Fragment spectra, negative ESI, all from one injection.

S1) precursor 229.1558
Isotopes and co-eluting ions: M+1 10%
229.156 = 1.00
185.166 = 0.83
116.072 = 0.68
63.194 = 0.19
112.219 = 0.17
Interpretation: Likely formula C11H22N2O3 ([M-H]-, ion C11H21N2O3-). Likely class: Carboxylic acids and derivatives. Confidence 1.00. Retention 3.0 min. CE 77.
Possible structures for C11H22N2O3 [M-H]- (probability): Leucylvaline, CC(C)CC(N)C(=O)NC(C(=O)O)C(C)C, p=27%; H-Ile-Val-OH, CCC(C)C(N)C(=O)NC(C(=O)O)C(C)C, p=12%; not listed, p=61%
Annotated peaks: 229.156: C11H21N2O3- (precursor); 185.166: C10H21N2O- (loss of CO2); 116.072: C5H10NO2- (loss of C6H11NO)

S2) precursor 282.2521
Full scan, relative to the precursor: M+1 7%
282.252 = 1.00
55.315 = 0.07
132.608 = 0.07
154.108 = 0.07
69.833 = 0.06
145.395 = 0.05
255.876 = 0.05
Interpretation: Ion formula probably C18H33O2-. What was isolated is the M+1 isotope of that ion. Retention 2.8 min. CE 77.

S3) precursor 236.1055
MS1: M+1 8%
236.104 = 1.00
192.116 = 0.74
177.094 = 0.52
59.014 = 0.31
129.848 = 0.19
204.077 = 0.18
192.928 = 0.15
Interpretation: Neutral losses: CO2 to 192.116. Retention 3.4 min. CE 77.

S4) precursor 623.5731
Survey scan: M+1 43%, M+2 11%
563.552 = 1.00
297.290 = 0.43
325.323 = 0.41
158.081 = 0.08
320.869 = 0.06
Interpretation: Tentatively N-[2-(hexadecanoylamino)ethyl]octadecanamide, CCCCCCCCCCCCCCCCCC(=O)NCCNC(=O)CCCCCCCCCCCCCCC or a related isomer (C36H72N2O2, [M+CH3COO]-). Confidence 0.52. Retention 3.2 min. CE 77.
Possible structures for C36H72N2O2 [M+CH3COO]- (probability): N-[2-(hexadecanoylamino)ethyl]octadecanamide, CCCCCCCCCCCCCCCCCC(=O)NCCNC(=O)CCCCCCCCCCCCCCC, p=35%; not listed, p=65%
Annotated peaks: 563.552: C36H71N2O2- (loss of C2H4O2); 325.323: C20H41N2O-; 297.290: C18H37N2O-

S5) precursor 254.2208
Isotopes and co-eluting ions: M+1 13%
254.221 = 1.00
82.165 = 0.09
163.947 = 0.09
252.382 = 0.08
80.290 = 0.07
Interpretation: Ion formula probably C16H29O2-. What was isolated is the M+1 isotope of that ion. Retention 3.0 min. CE 77.

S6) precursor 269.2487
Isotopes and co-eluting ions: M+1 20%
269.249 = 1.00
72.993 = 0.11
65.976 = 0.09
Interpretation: Ion formula C17H33O2-; adduct and structure open. May be an in-source fragment. Retention 2.3 min. CE 77.

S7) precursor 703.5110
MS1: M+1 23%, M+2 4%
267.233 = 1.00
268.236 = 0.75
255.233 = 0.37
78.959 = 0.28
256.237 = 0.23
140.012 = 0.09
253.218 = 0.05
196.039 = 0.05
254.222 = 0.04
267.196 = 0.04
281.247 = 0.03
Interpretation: Lipid PE 33:1 (C38H74NO8P, [M-H]-); chains and positions are not fixed. What was isolated is the M+1 isotope of that ion. Confidence 0.91. Retention 3.1 min. CE 77.

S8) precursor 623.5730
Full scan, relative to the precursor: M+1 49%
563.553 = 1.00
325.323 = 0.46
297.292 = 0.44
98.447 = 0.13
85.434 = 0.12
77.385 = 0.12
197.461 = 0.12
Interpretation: Tentatively N-[2-(hexadecanoylamino)ethyl]octadecanamide, CCCCCCCCCCCCCCCCCC(=O)NCCNC(=O)CCCCCCCCCCCCCCC or a related isomer (C36H72N2O2, [M+CH3COO]-). Confidence 0.52. Retention 3.8 min. CE 77.
Possible structures for C36H72N2O2 [M+CH3COO]- (probability): N-[2-(hexadecanoylamino)ethyl]octadecanamide, CCCCCCCCCCCCCCCCCC(=O)NCCNC(=O)CCCCCCCCCCCCCCC, p=35%; not listed, p=65%
Annotated peaks: 563.553: C36H71N2O2- (loss of C2H4O2); 325.323: C20H41N2O-; 297.292: C18H37N2O-

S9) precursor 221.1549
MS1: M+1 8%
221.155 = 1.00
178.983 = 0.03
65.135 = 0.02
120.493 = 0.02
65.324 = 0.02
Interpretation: Ion formula C14H21O2-; adduct and structure open. May be an in-source fragment. Retention 3.0 min. CE 77.

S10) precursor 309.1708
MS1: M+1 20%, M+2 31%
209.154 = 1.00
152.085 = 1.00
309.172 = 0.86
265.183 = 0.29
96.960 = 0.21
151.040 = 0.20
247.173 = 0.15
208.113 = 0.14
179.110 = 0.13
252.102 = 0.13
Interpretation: Ion formula probably C17H25O5-. This scan alone may not settle the call. Confidence 0.83. Retention 2.4 min. CE 77.
Annotated peaks: 309.172: C17H25O5- (precursor); 209.154: C13H21O2- (loss of C4H4O3); 152.085: C9H12O2-•; 151.040: C8H7O3- (loss of C9H18O2)

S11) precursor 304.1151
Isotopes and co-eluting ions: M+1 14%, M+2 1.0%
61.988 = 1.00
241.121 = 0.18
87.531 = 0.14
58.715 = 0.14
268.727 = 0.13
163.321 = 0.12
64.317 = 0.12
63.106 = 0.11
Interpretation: Ion formula probably C11H18N3O7-. Confidence 0.67. Retention 3.8 min. CE 77.

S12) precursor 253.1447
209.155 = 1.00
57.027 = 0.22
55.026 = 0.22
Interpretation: Likely formula C14H22O4 ([M-H]-, ion C14H21O4-). Confidence 0.83. The spectrum may be mixed. Retention 3.5 min. CE 77.
Possible structures for C14H22O4 [M-H]- (probability): C=C1C(=O)OC(CCCCCCCC)C1C(=O)O, p=37%; 4-methyl-2-octyl-5-oxo-2H-furan-3-carboxylic acid, CCCCCCCCC1OC(=O)C(C)=C1C(=O)O, p=4%; not listed, p=59%
Annotated peaks: 209.155: C13H21O2- (loss of CO2)

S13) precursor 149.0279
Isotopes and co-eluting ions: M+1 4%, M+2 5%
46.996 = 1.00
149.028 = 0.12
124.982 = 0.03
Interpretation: [M-H]- of C5H10O3S; best candidate, uncertain: 2-hydroxy-4-(methylthio)butanoate, CSCCC(O)C(=O)O. Confidence 0.60. Retention 3.1 min. CE 77.
Possible structures for C5H10O3S [M-H]- (probability): 2-hydroxy-4-(methylthio)butanoate, CSCCC(O)C(=O)O, p=60%; [4-(hydroxymethyl)-1,3-oxathiolan-5-yl]methanol, OCC1OCSC1CO, p=8%; not listed, p=32%
Annotated peaks: 149.028: C5H9O3S- (precursor); 46.996: CH3S- (loss of C4H6O3)

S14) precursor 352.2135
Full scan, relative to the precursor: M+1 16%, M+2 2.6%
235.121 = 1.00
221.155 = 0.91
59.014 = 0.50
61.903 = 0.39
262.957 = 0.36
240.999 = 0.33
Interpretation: Ion formula probably C19H30NO5-. This scan alone may not settle the call. Confidence 0.73. Retention 3.0 min. CE 77.
Annotated peaks: 235.121: C13H17NO3-•; 221.155: C14H21O2- (loss of C5H9NO3); 59.014: C2H3O2-

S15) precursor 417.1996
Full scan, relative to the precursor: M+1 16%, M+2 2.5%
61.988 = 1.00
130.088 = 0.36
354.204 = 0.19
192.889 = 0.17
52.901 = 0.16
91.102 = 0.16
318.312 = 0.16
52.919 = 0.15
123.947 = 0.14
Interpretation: Candidate ion formulas, none certain: C17H29N4O8- 0.10. Retention 2.2 min. CE 77.

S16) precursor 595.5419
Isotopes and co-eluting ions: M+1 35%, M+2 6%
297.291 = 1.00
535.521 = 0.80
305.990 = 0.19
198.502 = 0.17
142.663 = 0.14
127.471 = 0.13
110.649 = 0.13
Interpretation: Ion formula C36H71N2O4-; adduct and structure open. Confidence 0.96. Retention 2.5 min. CE 77.
Annotated peaks: 535.521: C34H67N2O2- (loss of C2H4O2); 297.291: C18H37N2O-

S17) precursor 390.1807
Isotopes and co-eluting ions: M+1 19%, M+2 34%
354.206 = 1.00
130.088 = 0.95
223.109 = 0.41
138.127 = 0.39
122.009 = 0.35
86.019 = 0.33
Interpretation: Likely formula C17H29N3O5 ([M+Cl]-, ion C17H29ClN3O5-). Retention 2.2 min. CE 77.

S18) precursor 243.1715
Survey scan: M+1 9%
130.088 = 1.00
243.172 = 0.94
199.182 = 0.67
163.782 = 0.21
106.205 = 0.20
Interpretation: Likely formula C12H24N2O3 ([M-H]-, ion C12H23N2O3-). Likely class: Carboxylic acids and derivatives. Confidence 1.00. Retention 2.4 min. CE 77.
Possible structures for C12H24N2O3 [M-H]- (probability): Leucylleucine, CC(C)CC(N)C(=O)NC(CC(C)C)C(=O)O, p=30%; H-Leu-Ile-OH, CCC(C)C(NC(=O)C(N)CC(C)C)C(=O)O, p=13%; H-Ile-Leu-OH, CCC(C)C(N)C(=O)NC(CC(C)C)C(=O)O, p=5%; Isoleucylisoleucine, CCC(C)C(N)C(=O)NC(C(=O)O)C(C)CC, p=4%; not listed, p=48%
Annotated peaks: 243.172: C12H23N2O3- (precursor); 199.182: C11H23N2O- (loss of CO2); 130.088: C6H12NO2- (loss of C6H11NO)

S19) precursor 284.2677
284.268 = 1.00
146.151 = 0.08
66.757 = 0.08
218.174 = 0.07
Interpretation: Ion formula probably C18H35O2-. What was isolated is the M+1 isotope of that ion. Retention 2.1 min. CE 77.

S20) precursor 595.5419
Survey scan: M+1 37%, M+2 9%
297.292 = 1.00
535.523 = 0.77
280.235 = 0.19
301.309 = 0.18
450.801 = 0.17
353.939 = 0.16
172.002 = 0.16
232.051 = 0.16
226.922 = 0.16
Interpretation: Ion formula probably C36H71N2O4-. Retention 3.1 min. CE 77.

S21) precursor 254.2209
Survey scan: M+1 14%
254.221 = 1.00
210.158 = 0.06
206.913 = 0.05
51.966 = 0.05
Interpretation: Ion formula C16H29O2-; adduct and structure open. What was isolated is the M+1 isotope of that ion. Retention 2.6 min. CE 77.

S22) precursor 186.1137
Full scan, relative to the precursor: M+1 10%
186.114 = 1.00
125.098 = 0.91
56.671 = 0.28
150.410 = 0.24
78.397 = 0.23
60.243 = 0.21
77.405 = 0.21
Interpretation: Ion formula C9H16NO3-; adduct and structure open. This scan alone may not settle the call. Retention 3.7 min. CE 77.

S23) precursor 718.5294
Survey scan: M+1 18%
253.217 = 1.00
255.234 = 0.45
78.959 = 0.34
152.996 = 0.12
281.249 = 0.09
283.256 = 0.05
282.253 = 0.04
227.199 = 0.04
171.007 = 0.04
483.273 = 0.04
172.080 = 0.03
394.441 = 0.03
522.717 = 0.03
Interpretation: Likely the lipid PE 34:1 (C39H76NO8P, [M-H]-). What was isolated is the M+2 isotope of that ion. Confidence 0.82. Retention 3.3 min. CE 77.

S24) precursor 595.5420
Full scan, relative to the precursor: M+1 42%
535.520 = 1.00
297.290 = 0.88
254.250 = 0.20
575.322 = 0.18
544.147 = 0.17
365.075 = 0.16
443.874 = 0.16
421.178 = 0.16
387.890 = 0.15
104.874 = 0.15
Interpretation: Ion formula C36H71N2O4-; adduct and structure open. This scan alone may not settle the call. Confidence 0.97. Retention 2.1 min. CE 77.
Annotated peaks: 535.520: C34H67N2O2- (loss of C2H4O2); 297.290: C18H37N2O-; 254.250: C16H32NO-

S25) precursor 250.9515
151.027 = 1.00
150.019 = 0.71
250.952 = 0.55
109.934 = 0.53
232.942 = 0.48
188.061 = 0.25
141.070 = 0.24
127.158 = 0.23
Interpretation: Reads as inorganic or metal-containing ion. This scan alone may not settle the call. Confidence 0.78. The spectrum may be mixed. Retention 3.7 min. CE 77.

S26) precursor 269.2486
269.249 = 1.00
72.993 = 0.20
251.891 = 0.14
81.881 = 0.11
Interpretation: Ion formula C17H33O2-; adduct and structure open. The spectrum may be mixed. Retention 3.6 min. CE 77.

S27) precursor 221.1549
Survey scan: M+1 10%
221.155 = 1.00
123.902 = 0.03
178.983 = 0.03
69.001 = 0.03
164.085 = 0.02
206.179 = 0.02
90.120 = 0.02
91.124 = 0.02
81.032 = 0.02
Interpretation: Ion formula C14H21O2-; adduct and structure open. May be an in-source fragment. Retention 2.5 min. CE 77.

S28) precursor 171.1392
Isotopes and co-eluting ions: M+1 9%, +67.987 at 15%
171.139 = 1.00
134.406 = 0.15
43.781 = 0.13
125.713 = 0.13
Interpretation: Ion formula probably C10H19O2-. This scan alone may not settle the call. Retention 2.3 min. CE 77.

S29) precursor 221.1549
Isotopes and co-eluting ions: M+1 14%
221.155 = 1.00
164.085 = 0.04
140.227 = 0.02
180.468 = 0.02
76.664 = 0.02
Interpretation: Ion formula C14H21O2-; adduct and structure open. This scan alone may not settle the call. Retention 3.8 min. CE 77.

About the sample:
Species: Escherichia coli
Instrument: Thermo Orbitrap Exploris 240
Sample: dose: 4x MIC; material: bacterial cell pellet; time: 2 h; strain: clinical isolate
Project: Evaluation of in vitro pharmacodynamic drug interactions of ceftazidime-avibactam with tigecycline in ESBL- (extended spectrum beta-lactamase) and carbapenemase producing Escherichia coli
